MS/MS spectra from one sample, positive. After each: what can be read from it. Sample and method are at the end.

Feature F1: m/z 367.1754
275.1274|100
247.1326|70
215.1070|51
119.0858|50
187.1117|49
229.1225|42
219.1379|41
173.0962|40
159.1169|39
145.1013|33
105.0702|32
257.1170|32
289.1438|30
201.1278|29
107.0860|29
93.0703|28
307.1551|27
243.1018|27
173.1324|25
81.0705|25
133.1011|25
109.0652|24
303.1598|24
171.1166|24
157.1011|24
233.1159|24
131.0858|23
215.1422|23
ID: C19H27O7+; most likely C19H26O7 as [M+H]+. No structure assigned. Confidence 0.85. Observed at 550 s.
Peak assignments: 307.1551 = C17H23O5+ loss of C2H4O2; 303.1598 = C18H23O4+ loss of CH2O2 + H2O; 289.1438 = C17H21O4+ loss of C2H6O3; 257.1170 = C16H17O3+; 229.1225 = C15H17O2+; 219.1379 = C14H19O2+; 215.1070 = C14H15O2+; 201.1278 = C14H17O+; 187.1117 = C13H15O+; 173.1324 = C13H17+; 171.1166 = C13H15+; 159.1169 = C12H15+; 133.1011 = C10H13+; 131.0858 = C10H11+; 119.0858 = C9H11+; 109.0652 = C7H9O+; 107.0860 = C8H11+; 105.0702 = C8H9+; 93.0703 = C7H9+; 81.0705 = C6H9+

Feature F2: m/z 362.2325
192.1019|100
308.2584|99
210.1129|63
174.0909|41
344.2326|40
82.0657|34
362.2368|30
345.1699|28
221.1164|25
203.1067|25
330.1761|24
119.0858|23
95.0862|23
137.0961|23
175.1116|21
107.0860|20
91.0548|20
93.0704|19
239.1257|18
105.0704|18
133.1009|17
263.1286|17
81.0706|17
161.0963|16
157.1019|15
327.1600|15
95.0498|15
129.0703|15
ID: Ion formula probably C21H32NO4+. The call may need more than this one scan. Confidence 0.53. Observed at 556 s.
Peak assignments: 362.2368 = C21H32NO4+ (precursor); 263.1286 = C15H19O4+ loss of C6H13N; 210.1129 = C11H16NO3+; 203.1067 = C13H15O2+; 192.1019 = C11H14NO2+; 175.1116 = C12H15O+; 174.0909 = C11H12NO+; 161.0963 = C11H13O+; 137.0961 = C9H13O+; 133.1009 = C10H13+; 129.0703 = C10H9+; 119.0858 = C9H11+; 107.0860 = C8H11+; 105.0704 = C8H9+; 95.0862 = C7H11+; 95.0498 = C6H7O+; 93.0704 = C7H9+; 91.0548 = C7H7+; 82.0657 = C5H8N+; 81.0706 = C6H9+

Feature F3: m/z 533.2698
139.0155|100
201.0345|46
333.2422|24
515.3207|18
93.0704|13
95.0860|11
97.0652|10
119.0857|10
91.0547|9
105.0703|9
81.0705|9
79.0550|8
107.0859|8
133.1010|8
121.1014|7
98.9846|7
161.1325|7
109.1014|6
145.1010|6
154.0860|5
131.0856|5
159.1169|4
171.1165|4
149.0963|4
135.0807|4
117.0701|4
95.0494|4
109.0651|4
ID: Low-mass fragments fit 161.1325 C12H17+, 133.1010 C10H13+, 131.0856 C10H11+, 121.1014 C9H13+, 119.0857 C9H11+, 109.1014 C8H13+, 107.0859 C8H11+, 105.0703 C8H9+, 97.0652 C6H9O+, 95.0860 C7H11+, 93.0704 C7H9+, 91.0547 C7H7+, 81.0705 C6H9+, 79.0550 C6H7+. Observed at 565 s.

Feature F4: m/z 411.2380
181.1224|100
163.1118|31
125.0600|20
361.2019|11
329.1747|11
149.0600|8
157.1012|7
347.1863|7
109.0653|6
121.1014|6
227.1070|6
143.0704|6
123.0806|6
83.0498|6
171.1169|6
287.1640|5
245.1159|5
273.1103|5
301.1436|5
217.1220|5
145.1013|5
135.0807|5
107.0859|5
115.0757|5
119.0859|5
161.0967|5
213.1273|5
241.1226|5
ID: C22H35O7+; most likely C22H34O7 as [M+H]+. No structure assigned. Confidence 0.89. Observed at 555 s.
Peak assignments: 361.2019 = C21H29O5+ loss of CH6O2; 347.1863 = C20H27O5+ loss of C2H8O2; 329.1747 = C20H25O4+ loss of C2H10O3; 217.1220 = C14H17O2+; 213.1273 = C15H17O+; 181.1224 = C11H17O2+; 171.1169 = C13H15+; 163.1118 = C11H15O+; 161.0967 = C11H13O+; 149.0600 = C9H9O2+; 143.0704 = C7H11O3+; 135.0807 = C9H11O+; 125.0600 = C7H9O2+; 123.0806 = C8H11O+; 121.1014 = C9H13+; 119.0859 = C9H11+; 115.0757 = C6H11O2+; 109.0653 = C7H9O+; 107.0859 = C8H11+; 83.0498 = C5H7O+

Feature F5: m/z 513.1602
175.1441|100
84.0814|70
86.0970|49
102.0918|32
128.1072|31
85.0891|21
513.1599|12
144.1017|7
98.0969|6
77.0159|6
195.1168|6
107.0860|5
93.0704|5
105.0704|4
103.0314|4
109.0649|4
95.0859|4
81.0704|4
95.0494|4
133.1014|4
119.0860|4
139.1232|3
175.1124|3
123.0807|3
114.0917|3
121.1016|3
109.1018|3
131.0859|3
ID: Low-mass fragments fit 128.1072 C7H14NO+, 102.0918 C5H12NO+, 98.0969 C6H12N+, 86.0970 C5H12N+, 84.0814 C5H10N+. Commonly read as 86.0970 (leucine or isoleucine immonium), 84.0814 (lysine or pipecolate immonium), though other structures fit. Observed at 582 s.

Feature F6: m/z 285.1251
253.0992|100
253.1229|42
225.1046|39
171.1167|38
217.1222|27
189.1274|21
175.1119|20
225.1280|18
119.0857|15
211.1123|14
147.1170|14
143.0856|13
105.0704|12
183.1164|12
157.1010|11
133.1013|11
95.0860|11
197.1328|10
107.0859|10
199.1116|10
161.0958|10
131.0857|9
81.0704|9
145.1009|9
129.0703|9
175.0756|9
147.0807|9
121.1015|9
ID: Reads as calcium adduct ion (CaC12H23NO4+). Confidence 0.56. Observed at 578 s.

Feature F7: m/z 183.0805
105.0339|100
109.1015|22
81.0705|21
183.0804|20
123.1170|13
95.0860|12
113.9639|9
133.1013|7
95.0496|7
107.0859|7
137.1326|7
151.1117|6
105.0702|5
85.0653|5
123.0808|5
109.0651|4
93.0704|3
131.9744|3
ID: [M+H]+ of C13H10O, probably Benzophenone, O=C(c1ccccc1)c1ccccc1. Class: Benzene and substituted derivatives. Confidence 0.72. Observed at 575 s.
Peak assignments: 183.0804 = C13H11O+ (precursor); 105.0339 = C7H5O+ benzoyl; 95.0496 = C6H7O+ loss of C7H4
Possible structures for C13H10O [M+H]+ (probability): Benzophenone, O=C(c1ccccc1)c1ccccc1: 72%; C=C1C=CC=C1C(=O)c1ccccc1 (in silico): 4%; not listed: 24%

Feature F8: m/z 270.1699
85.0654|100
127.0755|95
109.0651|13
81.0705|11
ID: Ion formula probably C14H24NO4+. This ion alone may not settle the call. Confidence 0.66. Observed at 567 s.
Peak assignments: 127.0755 = C7H11O2+; 109.0651 = C7H9O+; 85.0654 = C5H9O+; 81.0705 = C6H9+

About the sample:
Source given for the study: environmental samples
MS platform: Q Exactive
Preparation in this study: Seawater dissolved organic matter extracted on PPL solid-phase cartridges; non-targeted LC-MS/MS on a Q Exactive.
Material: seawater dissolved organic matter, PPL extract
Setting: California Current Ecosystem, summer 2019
Extract: PPL solid-phase extraction
Project: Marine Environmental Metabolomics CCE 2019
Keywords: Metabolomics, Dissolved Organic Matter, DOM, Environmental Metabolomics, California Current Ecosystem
